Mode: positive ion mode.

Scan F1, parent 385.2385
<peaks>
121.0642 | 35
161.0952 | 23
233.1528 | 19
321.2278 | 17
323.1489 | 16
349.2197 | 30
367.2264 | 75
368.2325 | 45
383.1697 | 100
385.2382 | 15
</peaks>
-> The ion is C24H33O4+. A better scan would help confirm this. Elutes at 4.6 min.

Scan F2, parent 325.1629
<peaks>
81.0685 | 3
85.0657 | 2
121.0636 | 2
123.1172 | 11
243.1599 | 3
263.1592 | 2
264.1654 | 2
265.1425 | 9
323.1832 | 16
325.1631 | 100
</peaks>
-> Ion C15H26NaO6+, likely [M+Na]+ of C15H26O6; structure open. Estimated probability 0.94. Elutes at 5.0 min.
Structure candidates for C15H26O6 [M+Na]+, most likely first: 0.08 2,2-bis(acetyloxymethyl)heptyl acetate, CCCCCC(COC(C)=O)(COC(C)=O)COC(C)=O; 0.08 (3,6-diacetyloxy-2,4-dimethylheptyl) acetate, CC(=O)OCC(C)C(OC(C)=O)C(C)CC(C)OC(C)=O; 0.84 something else
Peak assignments: m/z 325.1631 C15H26NaO6+ precursor; m/z 265.1425 C15H21O4+ (H5NaO2 lost); m/z 243.1599 C13H23O4+ (C2H3NaO2 lost); m/z 123.1172 C9H15+; m/z 121.0636 C8H9O+

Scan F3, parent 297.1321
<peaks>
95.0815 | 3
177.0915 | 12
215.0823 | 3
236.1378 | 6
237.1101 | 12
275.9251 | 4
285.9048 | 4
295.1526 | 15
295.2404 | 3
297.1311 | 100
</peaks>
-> The ion is C13H22NaO6+. A better scan would help confirm this. Elutes at 4.3 min.

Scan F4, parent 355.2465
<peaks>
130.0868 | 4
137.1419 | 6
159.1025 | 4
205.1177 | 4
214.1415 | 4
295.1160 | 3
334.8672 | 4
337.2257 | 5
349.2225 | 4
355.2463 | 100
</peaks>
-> Best ion formula, uncertain: C18H36NaO5+. Another ion of the same compound would help confirm this. Elutes at 4.8 min.

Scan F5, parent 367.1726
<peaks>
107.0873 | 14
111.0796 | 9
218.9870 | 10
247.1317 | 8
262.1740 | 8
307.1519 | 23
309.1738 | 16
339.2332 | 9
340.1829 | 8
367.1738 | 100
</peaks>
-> Best ion formula, uncertain: C17H28NaO7+. Elutes at 4.4 min.

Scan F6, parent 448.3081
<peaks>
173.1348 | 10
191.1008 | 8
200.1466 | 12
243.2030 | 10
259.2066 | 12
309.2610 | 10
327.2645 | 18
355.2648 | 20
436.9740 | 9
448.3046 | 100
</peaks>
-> Best ion formula, uncertain: C26H42NO5+. A better scan would help confirm this. Elutes at 4.3 min.

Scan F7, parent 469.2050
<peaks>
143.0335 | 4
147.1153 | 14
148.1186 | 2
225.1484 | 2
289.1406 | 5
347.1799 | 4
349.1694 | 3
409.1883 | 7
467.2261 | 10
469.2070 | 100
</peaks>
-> Best ion formula, uncertain: C21H34NaO10+. A better scan would help confirm this. Elutes at 4.9 min.

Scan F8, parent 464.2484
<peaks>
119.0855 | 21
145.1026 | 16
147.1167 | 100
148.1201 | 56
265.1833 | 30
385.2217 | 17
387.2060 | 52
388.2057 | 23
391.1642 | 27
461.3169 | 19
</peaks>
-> Best ion formula, uncertain: C21H38NO10+. A better scan would help confirm this. Elutes at 4.9 min.

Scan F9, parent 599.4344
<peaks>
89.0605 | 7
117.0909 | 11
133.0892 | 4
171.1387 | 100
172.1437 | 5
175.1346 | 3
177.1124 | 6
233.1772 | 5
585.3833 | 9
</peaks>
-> [M+H]+ of C30H62O11; a weak lead is PPG (10), CC(O)COC(C)COC(C)COC(C)COC(C)COC(C)COC(C)COC(C)COC(C)COC(C)CO or something close to it. A better scan would help confirm this. Estimated probability 0.67. Elutes at 5.0 min.
Structure candidates for C30H62O11 [M+H]+, most likely first: 0.42 PPG (10), CC(O)COC(C)COC(C)COC(C)COC(C)COC(C)COC(C)COC(C)COC(C)COC(C)CO; 0.14 CC(O)COC(C)COC(C)COC(C)COC(C)COCC(C)OCC(C)OCC(C)OCC(C)OCC(C)O; 0.44 something else
Peak assignments: m/z 177.1124 C8H17O4+; m/z 171.1387 C10H19O2+; m/z 117.0909 C6H13O2+; m/z 89.0605 C4H9O2+

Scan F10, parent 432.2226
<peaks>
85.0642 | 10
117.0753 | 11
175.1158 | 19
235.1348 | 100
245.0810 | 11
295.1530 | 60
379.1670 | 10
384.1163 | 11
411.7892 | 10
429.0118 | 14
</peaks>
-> Best ion formula, uncertain: C20H34NO9+. Estimated probability 0.83. Elutes at 4.3 min.
Peak assignments: m/z 295.1530 C16H23O5+; m/z 235.1348 C17H17N+•; m/z 85.0642 C5H9O+

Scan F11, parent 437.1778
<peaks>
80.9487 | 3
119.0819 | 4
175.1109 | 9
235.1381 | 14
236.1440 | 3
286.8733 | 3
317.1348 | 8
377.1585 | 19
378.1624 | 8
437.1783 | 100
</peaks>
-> Best ion formula, uncertain: C20H30NaO9+. Estimated probability 0.83. Elutes at 4.2 min.
Peak assignments: m/z 437.1783 C20H30NaO9+ precursor; m/z 317.1348 C16H22NaO5+; m/z 175.1109 C12H15O+

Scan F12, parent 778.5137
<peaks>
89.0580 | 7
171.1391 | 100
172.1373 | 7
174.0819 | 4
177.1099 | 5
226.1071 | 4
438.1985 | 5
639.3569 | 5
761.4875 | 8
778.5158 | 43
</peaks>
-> The ion is C36H76NO16+. Another ion of the same compound would help confirm this. Elutes at 5.0 min.

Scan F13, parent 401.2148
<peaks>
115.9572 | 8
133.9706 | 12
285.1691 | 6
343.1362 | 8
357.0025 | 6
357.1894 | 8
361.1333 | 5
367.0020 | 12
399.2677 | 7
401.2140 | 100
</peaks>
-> The ion is C18H34NaO8+. A better scan would help confirm this. Elutes at 4.9 min.

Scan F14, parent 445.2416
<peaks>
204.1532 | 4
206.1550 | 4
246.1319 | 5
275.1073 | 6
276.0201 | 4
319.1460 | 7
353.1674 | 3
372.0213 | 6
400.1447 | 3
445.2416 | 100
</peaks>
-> Best ion formula, uncertain: C20H38NaO9+. A better scan would help confirm this. Elutes at 4.9 min.

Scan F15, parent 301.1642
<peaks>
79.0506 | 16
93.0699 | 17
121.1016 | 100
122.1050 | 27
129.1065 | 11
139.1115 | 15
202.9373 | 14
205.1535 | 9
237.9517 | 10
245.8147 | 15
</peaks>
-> Best ion formula, uncertain: C15H25O6+. Estimated probability 0.83. Elutes at 4.6 min.
Peak assignments: m/z 139.1115 C9H15O+; m/z 121.1016 C9H13+; m/z 93.0699 C7H9+

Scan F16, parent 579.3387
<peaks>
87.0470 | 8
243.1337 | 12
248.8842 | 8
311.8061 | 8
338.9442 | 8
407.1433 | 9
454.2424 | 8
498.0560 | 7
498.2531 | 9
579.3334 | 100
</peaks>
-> Best ion formula, uncertain: C26H52NaO12+. Another ion of the same compound would help confirm this. Elutes at 4.3 min.

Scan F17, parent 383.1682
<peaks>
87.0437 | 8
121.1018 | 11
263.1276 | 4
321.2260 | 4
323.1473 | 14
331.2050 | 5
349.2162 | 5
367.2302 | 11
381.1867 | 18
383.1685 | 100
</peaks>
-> Best ion formula, uncertain: C17H28NaO8+. A better scan would help confirm this. Elutes at 4.6 min.

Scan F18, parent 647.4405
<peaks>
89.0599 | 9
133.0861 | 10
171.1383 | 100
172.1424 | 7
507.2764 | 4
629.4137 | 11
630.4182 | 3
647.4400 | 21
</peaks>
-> Small ions: 171.1383 C10H19O2+, 133.0861 C6H13O3+, 89.0599 C4H9O2+. Formula: undetermined. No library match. Elutes at 5.0 min.

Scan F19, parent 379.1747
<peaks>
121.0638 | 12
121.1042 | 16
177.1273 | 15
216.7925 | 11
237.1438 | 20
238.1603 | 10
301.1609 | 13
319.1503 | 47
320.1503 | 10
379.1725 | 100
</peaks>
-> Best ion formula, uncertain: C20H27O7+. A better scan would help confirm this. Elutes at 4.6 min.

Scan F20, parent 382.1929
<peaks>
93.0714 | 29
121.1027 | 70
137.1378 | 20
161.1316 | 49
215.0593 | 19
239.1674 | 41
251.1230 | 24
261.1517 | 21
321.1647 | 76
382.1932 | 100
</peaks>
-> Small ions: 161.1316 C12H17+. Ranked ion formulas (unconfirmed): C22H25FN3O2+ (score 0.12, explains 59%). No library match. Elutes at 4.6 min.

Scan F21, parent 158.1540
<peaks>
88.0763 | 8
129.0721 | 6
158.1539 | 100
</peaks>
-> Ion C9H20NO+, likely [M+H]+ of C9H19NO; structure open. A better scan would help confirm this. Estimated probability 0.71. Elutes at 4.6 min.
Structure candidates, most likely first: 0.10 1-Hydroxy-2,2,6,6-tetramethylpiperidine, CC1(C)CCCC(C)(C)N1O as [M+H]+; 0.03 1,1,2,2-tetramethylpiperidin-1-ium-4-ol, CC1(C)CC(O)CC[N+]1(C)C as [M]+; 0.03 isovaleryl diethylamide, CCN(CC)C(=O)CC(C)C as [M+H]+; 0.84 something else
Peak assignments: m/z 158.1539 C9H20NO+ precursor; m/z 88.0763 C4H10NO+ (C5H10 lost)

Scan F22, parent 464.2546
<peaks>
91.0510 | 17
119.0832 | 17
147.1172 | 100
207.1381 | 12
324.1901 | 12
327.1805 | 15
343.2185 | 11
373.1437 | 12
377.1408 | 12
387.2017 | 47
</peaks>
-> Best ion formula, uncertain: C27H34N3O4+. Estimated probability 0.60. Elutes at 4.9 min.
Structure candidates for C27H33N3O4 [M+H]+, most likely first: 0.14 CC(C)(C)c1ccc(COc2cccc3ccc(C(=O)NCCCCCC(=O)NO)nc23)cc1; 0.05 CC(C)(C)c1ccc(COc2cc(C(=O)NCCCCCC(=O)NO)nc3ccccc23)cc1; 0.81 something else
Peak assignments: m/z 327.1805 C20H25NO3+•; m/z 324.1901 C16H26N3O4+; m/z 207.1381 C13H19O2+; m/z 147.1172 C11H15+; m/z 91.0510 C2H7N2O2+

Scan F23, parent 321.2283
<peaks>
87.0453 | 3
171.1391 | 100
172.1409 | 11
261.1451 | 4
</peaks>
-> The ion is C16H33O6+. A better scan would help confirm this. Elutes at 4.8 min.

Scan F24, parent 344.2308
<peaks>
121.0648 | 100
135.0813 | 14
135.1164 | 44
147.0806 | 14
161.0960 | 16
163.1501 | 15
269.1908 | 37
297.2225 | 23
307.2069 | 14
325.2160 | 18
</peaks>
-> Small ions: 135.1164 C10H15+, 121.0648 C8H9O+. Formula: undetermined. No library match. Elutes at 5.0 min.

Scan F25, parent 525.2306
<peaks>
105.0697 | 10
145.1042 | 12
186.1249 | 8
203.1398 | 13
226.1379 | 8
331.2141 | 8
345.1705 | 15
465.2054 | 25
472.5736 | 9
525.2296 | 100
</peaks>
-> Best ion formula, uncertain: C24H38NaO11+. A better scan would help confirm this. Elutes at 4.8 min.

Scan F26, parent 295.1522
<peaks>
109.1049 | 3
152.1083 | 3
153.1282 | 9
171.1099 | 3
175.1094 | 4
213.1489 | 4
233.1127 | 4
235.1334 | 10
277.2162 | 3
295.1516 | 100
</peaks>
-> The ion is C14H24NaO5+. A better scan would help confirm this. Elutes at 4.3 min.

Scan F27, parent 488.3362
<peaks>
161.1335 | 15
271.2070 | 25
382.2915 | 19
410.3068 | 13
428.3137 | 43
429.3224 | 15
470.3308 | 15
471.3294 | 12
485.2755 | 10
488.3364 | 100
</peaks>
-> Best ion formula, uncertain: C29H46NO5+. Elutes at 4.5 min.

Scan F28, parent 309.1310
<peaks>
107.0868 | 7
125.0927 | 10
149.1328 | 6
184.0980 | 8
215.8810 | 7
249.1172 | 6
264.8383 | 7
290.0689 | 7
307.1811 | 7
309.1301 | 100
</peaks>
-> Best ion formula, uncertain: C14H22NaO6+. A better scan would help confirm this. Elutes at 4.5 min.

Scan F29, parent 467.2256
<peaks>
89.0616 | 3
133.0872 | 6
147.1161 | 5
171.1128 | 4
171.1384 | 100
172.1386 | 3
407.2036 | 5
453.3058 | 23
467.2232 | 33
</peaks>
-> Best ion formula, uncertain: C22H36NaO9+. A better scan would help confirm this. Estimated probability 0.79. Elutes at 4.9 min.
Peak assignments: m/z 467.2232 C22H36NaO9+ precursor; m/z 407.2036 C20H32NaO7+ (C2H4O2 lost); m/z 171.1384 C10H19O2+; m/z 147.1161 C11H15+

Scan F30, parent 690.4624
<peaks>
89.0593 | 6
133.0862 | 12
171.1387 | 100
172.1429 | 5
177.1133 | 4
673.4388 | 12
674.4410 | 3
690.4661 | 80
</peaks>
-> The ion is C32H68NO14+. Elutes at 5.0 min.

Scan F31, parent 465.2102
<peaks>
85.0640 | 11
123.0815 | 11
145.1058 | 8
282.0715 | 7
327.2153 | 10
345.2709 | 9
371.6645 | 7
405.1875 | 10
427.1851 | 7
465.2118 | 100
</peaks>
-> Best ion formula, uncertain: C22H34NaO9+. A better scan would help confirm this. Elutes at 4.8 min.

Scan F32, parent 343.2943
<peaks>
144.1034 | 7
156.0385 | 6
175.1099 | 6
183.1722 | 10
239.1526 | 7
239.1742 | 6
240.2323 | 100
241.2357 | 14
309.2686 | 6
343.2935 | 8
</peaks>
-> The ion is C19H39N2O3+. A better scan would help confirm this. Estimated probability 0.97. Elutes at 4.7 min.
Peak assignments: m/z 343.2935 C19H39N2O3+ precursor; m/z 240.2323 C15H30NO+

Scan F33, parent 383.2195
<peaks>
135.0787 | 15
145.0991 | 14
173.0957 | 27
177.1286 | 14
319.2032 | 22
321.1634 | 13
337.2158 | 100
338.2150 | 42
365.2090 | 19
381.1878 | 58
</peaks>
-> Best ion formula, uncertain: C22H32NaO4+. Elutes at 4.5 min.

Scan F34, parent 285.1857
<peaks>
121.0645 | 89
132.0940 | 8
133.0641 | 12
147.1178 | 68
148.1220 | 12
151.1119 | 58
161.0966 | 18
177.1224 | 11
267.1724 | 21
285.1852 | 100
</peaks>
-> [M+H]+ of C19H24O2; a weak lead is Androsta-1,4-Dien-3,17-Dione, CC12C=CC(=O)C=C1CCC1C2CCC2(C)C(=O)CCC12 or something close to it. A better scan would help confirm this. Estimated probability 0.51. Elutes at 4.4 min.
Structure candidates for C19H24O2 [M+H]+, most likely first: 0.31 Androsta-1,4-Dien-3,17-Dione, CC12C=CC(=O)C=C1CCC1C2CCC2(C)C(=O)CCC12; 0.14 CC12CCC3C(CCC4=CC(=O)C=CC43C)C1CC(=O)C2; 0.55 something else
Peak assignments: m/z 285.1852 C19H25O2+ precursor; m/z 267.1724 C19H23O+ (H2O lost); m/z 161.0966 C11H13O+; m/z 151.1119 C10H15O+; m/z 133.0641 C9H9O+; m/z 121.0645 C8H9O+

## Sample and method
Species: Homo sapiens
MS platform: maXis impact HD
This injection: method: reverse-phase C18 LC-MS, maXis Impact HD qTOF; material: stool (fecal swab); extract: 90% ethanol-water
Study: American Gut Phase 1 - Metabolomics
Tags: human, stool, fecal, metabolome
